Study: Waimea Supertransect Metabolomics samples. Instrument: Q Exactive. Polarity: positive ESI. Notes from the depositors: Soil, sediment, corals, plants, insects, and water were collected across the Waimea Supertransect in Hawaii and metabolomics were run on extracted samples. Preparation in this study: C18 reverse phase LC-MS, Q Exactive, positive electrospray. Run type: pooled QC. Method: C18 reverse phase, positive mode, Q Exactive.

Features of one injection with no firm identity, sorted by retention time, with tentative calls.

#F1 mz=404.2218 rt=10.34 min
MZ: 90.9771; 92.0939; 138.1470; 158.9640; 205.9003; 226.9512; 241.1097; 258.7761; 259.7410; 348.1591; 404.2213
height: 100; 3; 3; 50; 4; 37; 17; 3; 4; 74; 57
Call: Ion formula probably C26H30NO3+. Some main peaks are unassigned, so the spectrum may be mixed.

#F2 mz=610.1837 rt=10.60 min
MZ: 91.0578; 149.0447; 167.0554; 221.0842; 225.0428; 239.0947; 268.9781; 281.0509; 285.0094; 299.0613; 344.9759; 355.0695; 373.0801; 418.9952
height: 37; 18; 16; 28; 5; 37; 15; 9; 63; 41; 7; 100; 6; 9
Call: Likely siloxane background ion.

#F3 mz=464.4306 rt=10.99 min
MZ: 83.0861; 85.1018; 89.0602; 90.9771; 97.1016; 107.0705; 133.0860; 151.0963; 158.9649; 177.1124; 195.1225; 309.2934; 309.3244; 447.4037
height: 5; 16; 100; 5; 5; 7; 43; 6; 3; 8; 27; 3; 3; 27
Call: Tentatively 2-[2-[2-(2-octadecoxyethoxy)ethoxy]ethoxy]ethanol, CCCCCCCCCCCCCCCCCCOCCOCCOCCOCCO or a related isomer (C26H54O5, [M+NH4]+). Likely class: Organooxygen compounds.
Structure candidates for C26H54O5 [M+NH4]+, most likely first: 2-[2-[2-(2-octadecoxyethoxy)ethoxy]ethoxy]ethanol, CCCCCCCCCCCCCCCCCCOCCOCCOCCOCCO, p=69%; other, p=31%
Fragment ions: 83.0861 C6H11+; 85.1018 C6H13+; 97.1016 C7H13+; 107.0705 C4H11O3+; 151.0963 C6H15O4+; 195.1225 C8H19O5+
